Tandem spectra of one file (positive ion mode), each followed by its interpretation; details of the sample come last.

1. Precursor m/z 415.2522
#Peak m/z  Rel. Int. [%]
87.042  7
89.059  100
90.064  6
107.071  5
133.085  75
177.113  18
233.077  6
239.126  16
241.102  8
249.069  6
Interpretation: Likely Nonaethylene glycol, OCCOCCOCCOCCOCCOCCOCCOCCOCCO (C18H38O10, [M+H]+). Likely class: Organooxygen compounds. Retention 3.0 min.
Structure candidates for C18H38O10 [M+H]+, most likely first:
  Nonaethylene glycol, OCCOCCOCCOCCOCCOCCOCCOCCOCCO (82%)
  not listed (18%)
Peaks:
  m/z 89.059 C4H9O2+ (piece *CCOCCO)
  m/z 107.071 C4H11O3+ (piece *OCCOCCO)
  m/z 133.085 C6H13O3+ (piece *CCOCCOCCO)
  m/z 177.113 C8H17O4+ (piece *CCOCCOCCOCCO)

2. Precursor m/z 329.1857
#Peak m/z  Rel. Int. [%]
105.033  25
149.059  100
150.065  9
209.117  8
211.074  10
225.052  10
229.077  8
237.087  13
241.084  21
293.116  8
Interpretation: Tentative composition C19H25N2O3+. Retention 3.5 min.
Peaks:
  m/z 105.033 C7H5O+
  m/z 149.059 C9H9O2+ (loss of C10H16N2O)
  m/z 209.117 C12H17O3+ (loss of C7H8N2)
  m/z 211.074 C14H11O2+ (loss of C5H14N2O)
  m/z 241.084 C15H13O3+ (loss of C4H12N2)

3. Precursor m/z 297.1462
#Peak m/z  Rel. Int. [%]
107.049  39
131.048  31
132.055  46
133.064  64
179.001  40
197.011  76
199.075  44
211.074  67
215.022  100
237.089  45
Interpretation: C19H21O3+; most likely C19H20O3 as [M+H]+. No structure assigned. Retention 3.7 min.
Structure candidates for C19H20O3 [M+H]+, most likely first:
  acerogenin C, O=C1CCCCc2ccc(O)c(c2)Oc2ccc(cc2)CC1 (9%)
  Acerogenin L, O=C1CCCCc2ccc(cc2)Oc2cc(ccc2O)CC1 (8%)
  not listed (83%)
Peaks:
  m/z 107.049 C7H7O+ (loss of C12H14O2)
  m/z 131.048 C9H7O+ (loss of C10H14O2)
  m/z 133.064 C9H9O+ (loss of C10H12O2)
  m/z 199.075 C13H11O2+ (loss of C6H10O)
  m/z 211.074 C14H11O2+ (loss of C5H10O)
  m/z 237.089 C16H13O2+ (loss of C3H8O)

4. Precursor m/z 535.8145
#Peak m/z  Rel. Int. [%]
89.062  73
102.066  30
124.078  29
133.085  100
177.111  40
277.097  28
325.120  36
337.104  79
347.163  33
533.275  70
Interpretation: Small ions: 89.062 C4H9O2+. Possible markers: 89.062 (polyethylene glycol unit). No formula scored well. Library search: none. Retention 4.0 min.

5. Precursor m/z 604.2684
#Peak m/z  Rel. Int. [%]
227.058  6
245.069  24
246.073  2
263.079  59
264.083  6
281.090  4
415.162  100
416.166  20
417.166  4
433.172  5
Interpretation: Tentative composition C30H39N5NaO7+. Another ion of the same compound would help confirm this. Retention 3.5 min.

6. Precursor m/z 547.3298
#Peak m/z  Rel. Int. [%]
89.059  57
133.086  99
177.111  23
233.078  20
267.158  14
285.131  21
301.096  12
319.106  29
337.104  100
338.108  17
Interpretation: Ion formula C24H51O13+; adduct and structure open. Likely class: Organooxygen compounds. Retention 3.3 min.
Peaks:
  m/z 89.059 C4H9O2+
  m/z 133.086 C6H13O3+
  m/z 177.111 C8H17O4+
  m/z 267.158 C15H23O4+

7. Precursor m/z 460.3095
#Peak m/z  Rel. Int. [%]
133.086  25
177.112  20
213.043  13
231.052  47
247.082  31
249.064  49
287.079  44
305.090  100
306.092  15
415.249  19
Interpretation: Tentative composition C20H46NO10+. This scan alone may not settle the call. Retention 3.0 min.

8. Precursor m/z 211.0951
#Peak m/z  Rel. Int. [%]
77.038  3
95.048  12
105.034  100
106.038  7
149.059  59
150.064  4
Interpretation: Likely 2-(2-Hydroxyethoxy)ethyl benzoate, O=C(OCCOCCO)c1ccccc1 (C11H14O4, [M+H]+). Retention 4.1 min.
Structure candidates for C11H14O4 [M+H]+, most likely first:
  2-(2-Hydroxyethoxy)ethyl benzoate, O=C(OCCOCCO)c1ccccc1 (76%)
  not listed (24%)
Peaks:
  m/z 95.048 C6H7O+ (loss of C5H8O3)
  m/z 105.034 C7H5O+ benzoyl
  m/z 149.059 C9H9O2+ (piece *CCOC(=O)c1ccccc1)

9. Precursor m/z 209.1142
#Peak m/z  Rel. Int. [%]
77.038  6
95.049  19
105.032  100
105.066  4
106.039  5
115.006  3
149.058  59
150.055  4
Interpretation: No formula scored well. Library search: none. Retention 4.0 min.

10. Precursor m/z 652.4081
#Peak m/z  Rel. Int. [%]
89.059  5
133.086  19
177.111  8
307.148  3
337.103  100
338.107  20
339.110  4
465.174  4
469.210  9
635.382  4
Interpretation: Tentative composition C28H62NO15+. Retention 3.5 min.

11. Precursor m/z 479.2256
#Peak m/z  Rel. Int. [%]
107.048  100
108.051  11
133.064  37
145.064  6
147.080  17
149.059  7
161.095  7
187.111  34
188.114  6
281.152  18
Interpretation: Tentatively OCC1OC(OC(CCc2ccc(O)cc2)CC(O)CCc2ccc(O)cc2)C(O)C(O)C1O or a related isomer (C25H34O9, [M+H]+). Retention 3.6 min.
Structure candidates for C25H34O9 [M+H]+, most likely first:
  OCC1OC(OC(CCc2ccc(O)cc2)CC(O)CCc2ccc(O)cc2)C(O)C(O)C1O (24%)
  not listed (76%)
Peaks:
  m/z 107.048 C7H7O+
  m/z 133.064 C9H9O+
  m/z 145.064 C10H9O+
  m/z 147.080 C10H11O+
  m/z 149.059 C9H9O2+
  m/z 161.095 C11H13O+
  m/z 187.111 C13H15O+
  m/z 281.152 C19H21O2+ (loss of C6H14O7)

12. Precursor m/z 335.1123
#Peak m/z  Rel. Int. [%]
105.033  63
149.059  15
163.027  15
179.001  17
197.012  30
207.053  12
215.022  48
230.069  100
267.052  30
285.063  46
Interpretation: Reads as metal adduct ion. Retention 3.7 min.

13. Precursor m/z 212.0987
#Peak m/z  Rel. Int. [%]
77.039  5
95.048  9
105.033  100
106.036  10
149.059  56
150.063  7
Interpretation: Tentatively 2-(2-Hydroxyethoxy)ethyl benzoate, O=C(OCCOCCO)c1ccccc1 (C11H14O4, [M+H]+). Likely class: Benzene and substituted derivatives. What was isolated is the M+1 isotope of that ion. Retention 3.7 min.

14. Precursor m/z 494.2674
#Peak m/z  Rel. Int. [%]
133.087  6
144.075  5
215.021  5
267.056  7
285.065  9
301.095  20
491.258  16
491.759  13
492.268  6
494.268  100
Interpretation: Tentative composition C24H41NNaO8+. Another ion of the same compound would help confirm this. Retention 3.9 min.

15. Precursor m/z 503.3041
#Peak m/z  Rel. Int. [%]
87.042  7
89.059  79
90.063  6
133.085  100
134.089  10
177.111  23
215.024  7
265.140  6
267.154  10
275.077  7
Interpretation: Likely undecaethylene glycol, OCCOCCOCCOCCOCCOCCOCCOCCOCCOCCOCCO (C22H46O12, [M+H]+). Likely class: Organooxygen compounds. This scan alone may not settle the call. Retention 3.2 min.
Structure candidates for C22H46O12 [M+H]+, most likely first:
  undecaethylene glycol, OCCOCCOCCOCCOCCOCCOCCOCCOCCOCCOCCO (87%)
  not listed (13%)
Peaks:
  m/z 89.059 C4H9O2+ (piece *CCOCCO)
  m/z 133.085 C6H13O3+ (piece *CCOCCOCCO)
  m/z 177.111 C8H17O4+ (piece *CCOCCOCCOCCO)
  m/z 275.077 C11H15O8+

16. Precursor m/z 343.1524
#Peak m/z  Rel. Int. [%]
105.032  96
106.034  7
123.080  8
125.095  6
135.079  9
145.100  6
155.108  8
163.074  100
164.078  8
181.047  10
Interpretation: C20H23O5+; most likely C20H22O5 as [M+H]+. No structure assigned. Retention 4.2 min.
Structure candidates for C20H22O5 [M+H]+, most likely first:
  Di(propylene glycol) dibenzoate, CC(COCC(C)OC(=O)c1ccccc1)OC(=O)c1ccccc1 (30%)
  2-(2-benzoyloxypropoxy)propyl benzoate, CC(COC(=O)c1ccccc1)OCC(C)OC(=O)c1ccccc1 (16%)
  3-(3-benzoyloxypropoxy)propyl benzoate, O=C(OCCCOCCCOC(=O)c1ccccc1)c1ccccc1 (12%)
  2-(1-benzoyloxypropan-2-yloxy)propyl benzoate, CC(COC(=O)c1ccccc1)OC(C)COC(=O)c1ccccc1 (8%)
  not listed (34%)
Peaks:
  m/z 105.032 C7H5O+
  m/z 123.080 C8H11O+
  m/z 125.095 C8H13O+
  m/z 135.079 C9H11O+
  m/z 145.100 C11H13+ (loss of C9H10O5)
  m/z 155.108 C9H15O2+ (loss of C11H8O3)
  m/z 163.074 C10H11O2+ (loss of C10H12O3)

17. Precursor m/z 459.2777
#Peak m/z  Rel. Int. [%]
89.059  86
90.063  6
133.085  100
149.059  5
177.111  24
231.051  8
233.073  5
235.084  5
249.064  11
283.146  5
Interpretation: Likely decaethylene glycol, OCCOCCOCCOCCOCCOCCOCCOCCOCCOCCO (C20H42O11, [M+H]+). Likely class: Organooxygen compounds. Retention 3.1 min.
Structure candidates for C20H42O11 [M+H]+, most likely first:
  decaethylene glycol, OCCOCCOCCOCCOCCOCCOCCOCCOCCOCCO (88%)
  not listed (12%)
Peaks:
  m/z 89.059 C4H9O2+ (piece *CCOCCO)
  m/z 133.085 C6H13O3+ (piece *CCOCCOCCO)
  m/z 149.059 C9H9O2+
  m/z 177.111 C8H17O4+ (piece *CCOCCOCCOCCO)
  m/z 231.051 C9H11O7+
  m/z 235.084 C9H15O7+
  m/z 249.064 C9H13O8+

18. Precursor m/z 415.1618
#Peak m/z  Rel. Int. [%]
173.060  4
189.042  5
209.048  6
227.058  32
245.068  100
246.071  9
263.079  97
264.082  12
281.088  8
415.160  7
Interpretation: Tentative composition C19H27O10+. May be an in-source fragment. Retention 3.6 min.
Peaks:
  m/z 227.058 C10H11O6+ (loss of C9H16O4)
  m/z 245.068 C10H13O7+ (loss of C9H14O3)
  m/z 263.079 C10H15O8+ (loss of C9H12O2)
  m/z 281.088 C10H17O9+ (loss of C9H10O)
  m/z 415.160 precursor

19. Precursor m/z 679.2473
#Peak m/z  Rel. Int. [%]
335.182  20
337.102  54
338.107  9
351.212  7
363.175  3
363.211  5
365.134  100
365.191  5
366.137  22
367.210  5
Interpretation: Formula candidates: C29H43O18+ (100% of fragment height). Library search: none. Retention 4.3 min.

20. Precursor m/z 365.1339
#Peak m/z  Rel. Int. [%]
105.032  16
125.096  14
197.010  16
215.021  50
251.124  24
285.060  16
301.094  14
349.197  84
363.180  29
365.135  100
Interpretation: Tentative composition C20H22NaO5+. This scan alone may not settle the call. Retention 3.8 min.

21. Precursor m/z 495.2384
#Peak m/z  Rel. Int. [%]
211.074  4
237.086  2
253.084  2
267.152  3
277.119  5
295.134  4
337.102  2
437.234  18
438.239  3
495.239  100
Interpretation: Tentative composition C20H40NaO12+. This scan alone may not settle the call. Retention 3.1 min.

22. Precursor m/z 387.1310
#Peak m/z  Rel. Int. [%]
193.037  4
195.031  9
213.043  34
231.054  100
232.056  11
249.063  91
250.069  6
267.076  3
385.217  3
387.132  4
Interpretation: Formula candidates: C18H19N4O6+ (92% of fragment height). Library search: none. Retention 3.0 min.

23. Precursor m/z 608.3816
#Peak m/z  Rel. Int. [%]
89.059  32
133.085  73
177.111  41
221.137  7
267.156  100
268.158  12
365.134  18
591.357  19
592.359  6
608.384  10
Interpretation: Ion formula C26H58NO14+; adduct and structure open. Retention 3.4 min.
Peaks:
  m/z 89.059 C4H9O2+
  m/z 133.085 C6H13O3+
  m/z 177.111 C8H17O4+
  m/z 221.137 C10H21O5+
  m/z 365.134 C11H25O13+
  m/z 591.357 C26H55O14+ (loss of NH3)
  m/z 608.384 precursor

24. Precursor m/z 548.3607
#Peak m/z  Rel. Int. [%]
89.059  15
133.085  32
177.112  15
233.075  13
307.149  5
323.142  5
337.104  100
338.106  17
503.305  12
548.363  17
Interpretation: Tentative composition C24H54NO12+. This scan alone may not settle the call. Much of the strong signal is not assigned to this ion. Retention 3.2 min.

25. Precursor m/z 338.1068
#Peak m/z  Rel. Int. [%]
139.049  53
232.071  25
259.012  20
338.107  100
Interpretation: Tentative composition C18H18NaO5+. What was isolated is the M+1 isotope of that ion. Retention 3.2 min.

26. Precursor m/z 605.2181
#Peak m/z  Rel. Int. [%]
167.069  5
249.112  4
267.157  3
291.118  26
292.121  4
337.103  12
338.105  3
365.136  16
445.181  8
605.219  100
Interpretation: Likely Lyoniresinol 9'-glucoside, COc1cc(C2c3c(cc(OC)c(O)c3OC)CC(CO)C2COC2OC(CO)C(O)C(O)C2O)cc(OC)c1O or a close isomer (C28H38O13, [M+Na]+). Likely class: Lignan glycosides. Retention 3.2 min.
Structure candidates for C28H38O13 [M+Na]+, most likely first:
  Lyoniresinol 9'-glucoside, COc1cc(C2c3c(cc(OC)c(O)c3OC)CC(CO)C2COC2OC(CO)C(O)C(O)C2O)cc(OC)c1O (72%)
  Lyoniresinol 9-glucoside, COc1cc(C2c3c(cc(OC)c(O)c3OC)CC(COC3OC(CO)C(O)C(O)C3O)C2CO)cc(OC)c1O (3%)
  not listed (25%)
Peaks:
  m/z 337.103 C18H18NaO5+
  m/z 365.136 C20H22NaO5+
  m/z 445.181 C22H30NaO8+ (loss of C6H8O5)
  m/z 605.219 precursor

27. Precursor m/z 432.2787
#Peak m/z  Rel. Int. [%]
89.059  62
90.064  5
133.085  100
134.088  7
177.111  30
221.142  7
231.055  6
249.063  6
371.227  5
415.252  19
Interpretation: Likely Nonaethylene glycol, OCCOCCOCCOCCOCCOCCOCCOCCOCCO (C18H38O10, [M+NH4]+). Likely class: Organooxygen compounds. Retention 3.0 min.
Structure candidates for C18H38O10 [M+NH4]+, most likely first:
  Nonaethylene glycol, OCCOCCOCCOCCOCCOCCOCCOCCOCCO (86%)
  not listed (14%)
Peaks:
  m/z 89.059 C4H9O2+ (piece *CCOCCO)
  m/z 133.085 C6H13O3+ (piece *CCOCCOCCO)
  m/z 177.111 C8H17O4+ (piece *CCOCCOCCOCCO)
  m/z 371.227 C16H35O9+ (piece *OCCOCCOCCOCCOCCOCCOCCOCCO)
  m/z 415.252 C18H39O10+ (loss of NH3)

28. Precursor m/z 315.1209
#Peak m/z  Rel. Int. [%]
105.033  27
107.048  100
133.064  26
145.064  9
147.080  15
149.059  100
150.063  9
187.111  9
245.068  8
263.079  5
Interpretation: Likely Diethylene glycol dibenzoate, O=C(OCCOCCOC(=O)c1ccccc1)c1ccccc1 (C18H18O5, [M+H]+). Likely class: Benzene and substituted derivatives. Retention 3.6 min.
Structure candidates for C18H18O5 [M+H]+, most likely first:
  Diethylene glycol dibenzoate, O=C(OCCOCCOC(=O)c1ccccc1)c1ccccc1 (89%)
  not listed (11%)
Peaks:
  m/z 105.033 C7H5O+ benzoyl
  m/z 107.048 C7H7O+ (piece *C(=O)c1ccccc1)
  m/z 133.064 C9H9O+ (loss of C9H10O4)
  m/z 145.064 C10H9O+ (loss of C8H10O4)
  m/z 147.080 C10H11O+ (loss of C8H8O4)
  m/z 149.059 C9H9O2+ (piece *CCOC(=O)c1ccccc1)
  m/z 187.111 C13H15O+ (loss of C5H4O4)

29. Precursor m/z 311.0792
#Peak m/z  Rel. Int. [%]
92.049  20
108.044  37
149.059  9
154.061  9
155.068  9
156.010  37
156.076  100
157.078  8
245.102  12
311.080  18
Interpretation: Tentatively Sulfadimethoxine, COc1cc(NS(=O)(=O)c2ccc(N)cc2)nc(OC)n1 (C12H14N4O4S, [M+H]+). Likely class: Benzene and substituted derivatives. This scan alone may not settle the call. Retention 3.9 min.
Structure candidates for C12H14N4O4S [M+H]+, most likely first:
  Sulfadimethoxine, COc1cc(NS(=O)(=O)c2ccc(N)cc2)nc(OC)n1 (67%)
  sulphamoprine, COc1cc(OC)nc(NS(=O)(=O)c2ccc(N)cc2)n1 (8%)
  Sulfadoxine, COc1ncnc(NS(=O)(=O)c2ccc(N)cc2)c1OC (4%)
  not listed (21%)
Peaks:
  m/z 92.049 C6H6N+
  m/z 108.044 C6H6NO+
  m/z 149.059 C9H9O2+ (loss of C3H6N4O2S)
  m/z 154.061 C6H8N3O2+ (loss of C6H7NO2S)
  m/z 156.076 C6H10N3O2+ (loss of C6H5NO2S)
  m/z 245.102 C12H13N4O2+ (loss of H2O2S)
  m/z 311.080 precursor

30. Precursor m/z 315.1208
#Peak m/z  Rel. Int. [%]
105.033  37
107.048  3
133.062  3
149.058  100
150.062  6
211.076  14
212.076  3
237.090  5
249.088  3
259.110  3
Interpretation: Likely Diethylene glycol dibenzoate, O=C(OCCOCCOC(=O)c1ccccc1)c1ccccc1 (C18H18O5, [M+H]+). This scan alone may not settle the call. Retention 4.2 min.
Structure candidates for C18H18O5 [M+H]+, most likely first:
  Diethylene glycol dibenzoate, O=C(OCCOCCOC(=O)c1ccccc1)c1ccccc1 (72%)
  not listed (28%)
Peaks:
  m/z 105.033 C7H5O+ benzoyl
  m/z 149.058 C9H9O2+ (piece *CCOC(=O)c1ccccc1)
  m/z 211.076 C14H11O2+ (loss of C4H8O3)
  m/z 237.090 C16H13O2+ (loss of C2H6O3)

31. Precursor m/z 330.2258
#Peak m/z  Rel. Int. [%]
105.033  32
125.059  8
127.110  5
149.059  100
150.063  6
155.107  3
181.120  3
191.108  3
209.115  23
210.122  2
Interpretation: C17H32NO5+; most likely C17H28O5 as [M+NH4]+. No structure assigned. This scan alone may not settle the call. Retention 4.3 min.
Peaks:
  m/z 105.033 C7H5O+
  m/z 125.059 C7H9O2+
  m/z 127.110 C8H15O+
  m/z 149.059 C9H9O2+ (loss of C8H23NO3)

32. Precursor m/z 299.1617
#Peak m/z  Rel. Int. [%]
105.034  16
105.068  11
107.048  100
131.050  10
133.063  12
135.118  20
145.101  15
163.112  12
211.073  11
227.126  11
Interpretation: C19H23O3+; most likely C19H22O3 as [M+H]+. No structure assigned. This scan alone may not settle the call. Retention 3.9 min.
Peaks:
  m/z 105.034 C7H5O+ (loss of C12H18O2)
  m/z 105.068 C8H9+ (loss of C11H14O3)
  m/z 107.048 C7H7O+ (loss of C12H16O2)
  m/z 131.050 C9H7O+ (loss of C10H16O2)
  m/z 133.063 C9H9O+ (loss of C10H14O2)
  m/z 135.118 C10H15+ (loss of C9H8O3)
  m/z 145.101 C11H13+ (loss of C8H10O3)
  m/z 163.112 C11H15O+ (loss of C8H8O2)
  m/z 211.073 C14H11O2+ (loss of C5H12O)

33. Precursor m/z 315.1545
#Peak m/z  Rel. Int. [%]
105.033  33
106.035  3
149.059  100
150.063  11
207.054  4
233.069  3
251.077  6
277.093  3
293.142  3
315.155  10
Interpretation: Tentative composition C17H24NaO4+. Retention 3.4 min.
Structure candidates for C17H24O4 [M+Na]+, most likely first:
  2-octanoyloxyethyl benzoate, CCCCCCCC(=O)OCCOC(=O)c1ccccc1 (19%)
  2-(2-ethylhexanoyloxy)ethyl benzoate, CCCCC(CC)C(=O)OCCOC(=O)c1ccccc1 (6%)
  not listed (75%)

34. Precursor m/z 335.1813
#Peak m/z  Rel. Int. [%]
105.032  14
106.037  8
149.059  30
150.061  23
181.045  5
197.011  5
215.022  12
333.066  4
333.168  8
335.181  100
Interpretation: Tentative composition C17H28NaO5+. Another ion of the same compound would help confirm this. Retention 3.9 min.

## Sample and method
Organism: Homo sapiens
Instrument: maXis
Preparation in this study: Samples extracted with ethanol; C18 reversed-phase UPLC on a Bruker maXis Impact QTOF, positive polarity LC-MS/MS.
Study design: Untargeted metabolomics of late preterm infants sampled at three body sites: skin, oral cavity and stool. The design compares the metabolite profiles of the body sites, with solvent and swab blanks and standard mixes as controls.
Method: C18 RP-UPLC maXis Impact positive mode
Material: skin swab
Clinical group: healthy late preterm infant
MassIVE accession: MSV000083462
